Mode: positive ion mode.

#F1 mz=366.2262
123.0423 / 7
181.1028 / 5 "C14H13+"
184.0585 / 14 "C6H11NNaO4+"
193.0863 / 4 "C11H13O3+"
366.2262 / 100 "precursor"
Interpretation: Ion formula probably C18H33NNaO5+. (p = 0.80). It comes off at 6.4 min.
Candidates for C18H33NO5 [M+Na]+, with the chance of each: 3-[2-carboxyethyl(dodecanoyl)amino]propanoic acid, CCCCCCCCCCCC(=O)N(CCC(=O)O)CCC(=O)O, p=0.11; not listed, p=0.89

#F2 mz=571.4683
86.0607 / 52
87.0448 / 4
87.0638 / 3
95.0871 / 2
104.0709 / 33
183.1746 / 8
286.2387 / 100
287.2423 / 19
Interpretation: Possibly a dimer of the ion at 286.2387. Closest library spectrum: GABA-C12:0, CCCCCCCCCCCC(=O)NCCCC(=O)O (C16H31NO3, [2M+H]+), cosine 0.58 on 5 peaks; too weak to name it. Ranked ion formulas (unconfirmed): C32H63N2O6+ (score 0.24, explains 79%). Low-mass fragments fit 104.0709 C4H10NO2+, 86.0607 C4H8NO+. It comes off at 6.7 min.

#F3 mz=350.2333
122.0609 / 4 "C7H8NO+"
123.0445 / 4
139.0392 / 38 "C7H7O3+"
140.0432 / 3
150.0560 / 14 "C8H8NO2+"
151.0399 / 100 "C8H7O3+"
152.0441 / 7
168.0663 / 12 "C8H10NO3+"
200.2023 / 5 "C12H26NO+"
Interpretation: Ion formula probably C20H32NO4+. (p = 0.76). It comes off at 7.0 min.

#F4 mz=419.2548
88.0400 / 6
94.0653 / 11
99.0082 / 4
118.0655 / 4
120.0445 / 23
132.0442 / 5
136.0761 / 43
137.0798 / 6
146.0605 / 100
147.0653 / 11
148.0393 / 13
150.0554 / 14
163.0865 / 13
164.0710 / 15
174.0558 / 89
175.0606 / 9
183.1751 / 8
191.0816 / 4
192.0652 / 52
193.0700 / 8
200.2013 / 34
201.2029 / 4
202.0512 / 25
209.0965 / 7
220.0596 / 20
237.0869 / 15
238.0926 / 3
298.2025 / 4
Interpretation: Low-mass fragments fit 136.0761 C8H10NO+, 120.0445 C7H6NO+, 94.0653 C6H8N+, 88.0400 C3H6NO2+. It comes off at 7.1 min.

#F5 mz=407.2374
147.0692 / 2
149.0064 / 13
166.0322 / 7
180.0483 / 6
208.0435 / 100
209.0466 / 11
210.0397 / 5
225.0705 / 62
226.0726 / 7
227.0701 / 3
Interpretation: Ranked ion formulas (unconfirmed): C22H35N2O3S+ (score 0.22, explains 61%). It comes off at 7.2 min.

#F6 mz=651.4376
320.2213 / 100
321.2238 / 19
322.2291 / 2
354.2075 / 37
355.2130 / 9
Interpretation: Ranked ion formulas (unconfirmed): C37H60N2NaO6+ (score 0.16, explains 96%). It comes off at 7.2 min.

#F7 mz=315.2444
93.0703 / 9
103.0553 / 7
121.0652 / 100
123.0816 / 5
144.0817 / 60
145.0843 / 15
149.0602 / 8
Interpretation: Ranked ion formulas (unconfirmed): C20H31N2O+ (score 0.86, explains 72%). If right, neutral C20H30N2O, [M+H]+. If C20H31N2O+: assigned ions: 144.0817 C10H10N+, 123.0816 C8H11O+, 121.0652 C8H9O+, 103.0553 C8H7+, 93.0703 C7H9+. It comes off at 7.3 min.

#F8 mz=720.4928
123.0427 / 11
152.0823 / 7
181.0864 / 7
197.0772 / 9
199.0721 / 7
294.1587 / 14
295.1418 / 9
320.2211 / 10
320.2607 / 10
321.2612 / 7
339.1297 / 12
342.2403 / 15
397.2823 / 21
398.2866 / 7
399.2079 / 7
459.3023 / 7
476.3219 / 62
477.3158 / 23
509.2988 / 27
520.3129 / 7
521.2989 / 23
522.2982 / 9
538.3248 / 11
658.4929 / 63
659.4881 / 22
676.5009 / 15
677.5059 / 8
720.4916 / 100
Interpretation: Low-mass fragments fit 152.0823 C7H10N3O+. It comes off at 7.3 min.

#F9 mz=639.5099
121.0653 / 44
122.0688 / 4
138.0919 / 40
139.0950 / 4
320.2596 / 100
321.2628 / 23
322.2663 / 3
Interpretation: Possibly a dimer of the ion at 320.2596. Low-mass fragments fit 138.0919 C8H12NO+, 121.0653 C8H9O+. It comes off at 7.4 min.

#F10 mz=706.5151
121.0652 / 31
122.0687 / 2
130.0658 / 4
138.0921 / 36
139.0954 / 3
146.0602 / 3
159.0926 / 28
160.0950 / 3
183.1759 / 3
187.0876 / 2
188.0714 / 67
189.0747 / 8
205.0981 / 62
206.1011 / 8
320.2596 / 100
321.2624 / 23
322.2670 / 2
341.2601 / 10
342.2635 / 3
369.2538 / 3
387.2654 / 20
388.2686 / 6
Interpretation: Low-mass fragments fit 159.0926 C10H11N2+, 138.0921 C8H12NO+, 121.0652 C8H9O+. It comes off at 7.4 min.

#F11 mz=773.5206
130.0655 / 5 "C9H8N+"
146.0600 / 3
159.0924 / 39 "C10H11N2+"
160.0955 / 4
187.0877 / 3
188.0713 / 94 "C11H10NO2+"
189.0744 / 11
205.0980 / 100 "C11H13N2O2+"
206.1010 / 12
341.2596 / 17 "C22H33N2O+"
342.2626 / 4
369.2536 / 4
387.2651 / 35 "C23H35N2O3+"
388.2677 / 9
Interpretation: Ion formula probably C41H69N6O8+. (p = 0.73). It comes off at 7.4 min.

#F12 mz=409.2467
181.0756 / 9
182.0554 / 4
193.0871 / 3 "C11H13O3+"
209.0820 / 3
210.0545 / 5 "C11H9NNaO2+"
227.0801 / 36 "C11H12N2NaO2+"
228.0830 / 7
274.1687 / 3
407.1983 / 6
409.2464 / 100 "precursor"
Interpretation: C23H34N2NaO3+; most likely C23H34N2O3 as [M+Na]+. No structure assigned. Likely class: Carboxylic acids and derivatives. (p = 0.72). It comes off at 7.4 min.
Candidates for C23H34N2O3 [M+Na]+, with the chance of each: N-Lauroyl Tryptophan, CCCCCCCCCCCC(=O)NC(Cc1c[nH]c2ccccc12)C(=O)O, p=0.16; not listed, p=0.84

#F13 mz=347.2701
95.0863 / 2
118.0657 / 3
120.0813 / 100 "C8H10N+"
121.0846 / 9
130.0657 / 12 "C9H8N+"
137.1079 / 8 "C8H13N2+"
147.0921 / 31 "C9H11N2+"
148.0765 / 72 "C9H10NO+"
149.0794 / 9
165.1029 / 23 "C9H13N2O+"
166.1059 / 4
302.2483 / 14 "C20H32NO+"
319.2756 / 5 "C20H35N2O+"
Interpretation: Tentatively N-[(2S)-1-amino-1-oxo-3-phenylpropan-2-yl]dodecanamide, CCCCCCCCCCCC(=O)NC(Cc1ccccc1)C(N)=O or a related isomer (C21H34N2O2, [M+H]+). (p = 0.51). It comes off at 7.5 min.

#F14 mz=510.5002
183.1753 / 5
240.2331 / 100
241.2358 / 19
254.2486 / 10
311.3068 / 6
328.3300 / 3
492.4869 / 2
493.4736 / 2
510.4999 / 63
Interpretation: Ranked ion formulas (unconfirmed): C31H64N3O2+ (score 0.68, explains 63%). If right, neutral C31H63N3O2, [M+H]+. If C31H64N3O2+: main product ions: 311.3068 C19H39N2O+, 254.2486 C16H32NO+, 240.2331 C15H30NO+, 183.1753 C12H23O+. It comes off at 7.5 min.

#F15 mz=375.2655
86.0967 / 2
95.0875 / 3
106.0675 / 4
109.1008 / 3
118.0661 / 6 "C8H8N+"
120.0818 / 2
130.0654 / 55 "C9H8N+"
131.0693 / 5
132.1024 / 5 "C6H14NO2+"
136.0764 / 34 "C8H10NO+"
137.0816 / 2
146.0604 / 4 "C9H8NO+"
148.0763 / 100 "C9H10NO+"
149.0796 / 9
158.0616 / 23 "C10H8NO+"
159.0637 / 3
164.0721 / 3
176.0721 / 5 "C10H10NO2+"
183.1755 / 14 "C12H23O+"
184.1778 / 3
193.0974 / 3
200.2006 / 22
201.2059 / 3
212.2018 / 3
254.2128 / 12 "C15H28NO2+"
336.2531 / 3
Interpretation: C22H35N2O3+; most likely C22H34N2O3 as [M+H]+. No structure assigned. (p = 0.78). It comes off at 7.5 min.

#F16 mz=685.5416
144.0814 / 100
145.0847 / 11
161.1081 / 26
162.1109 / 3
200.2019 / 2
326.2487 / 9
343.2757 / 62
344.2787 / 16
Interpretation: Possibly a dimer of the ion at 343.2757. Low-mass fragments fit 161.1081 C10H13N2+, 144.0814 C10H10N+. It comes off at 7.9 min.

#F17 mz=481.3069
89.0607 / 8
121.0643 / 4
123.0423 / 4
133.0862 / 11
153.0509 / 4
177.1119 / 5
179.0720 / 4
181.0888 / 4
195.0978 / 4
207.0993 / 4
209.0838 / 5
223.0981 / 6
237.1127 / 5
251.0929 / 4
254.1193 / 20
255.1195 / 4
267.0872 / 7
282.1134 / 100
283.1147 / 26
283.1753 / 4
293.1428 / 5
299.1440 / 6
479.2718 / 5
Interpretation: Low-mass fragments fit 133.0862 C6H13O3+, 89.0607 C4H9O2+. It comes off at 8.2 min.

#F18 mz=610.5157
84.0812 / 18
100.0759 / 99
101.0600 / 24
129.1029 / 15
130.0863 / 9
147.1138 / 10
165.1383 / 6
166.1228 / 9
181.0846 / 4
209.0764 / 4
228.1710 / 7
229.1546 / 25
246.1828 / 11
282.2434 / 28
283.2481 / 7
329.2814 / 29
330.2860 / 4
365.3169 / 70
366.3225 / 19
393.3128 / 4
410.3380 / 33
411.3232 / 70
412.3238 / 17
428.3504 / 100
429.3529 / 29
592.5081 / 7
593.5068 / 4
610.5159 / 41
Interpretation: Ranked ion formulas (unconfirmed): C35H68N3O5+ (score 0.20, explains 70%). Low-mass fragments fit 147.1138 C6H15N2O2+, 129.1029 C6H13N2O+, 101.0600 C5H9O2+, 100.0759 C5H10NO+, 84.0812 C5H10N+. It comes off at 8.5 min.

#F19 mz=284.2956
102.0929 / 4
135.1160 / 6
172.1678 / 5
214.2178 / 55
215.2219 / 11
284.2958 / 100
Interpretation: Ranked ion formulas (unconfirmed): C18H38NO+ (score 0.43, explains 42%). It comes off at 8.6 min.

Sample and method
Mass spectrometer: maXis
Run details: material: synthetic N-acyl amide mixture from C12:0 fatty acid; method: LC-MS/MS positive mode, maXis Q-ToF; run type: standard
Data set: Synthetic mixtures of acyl amides
MassIVE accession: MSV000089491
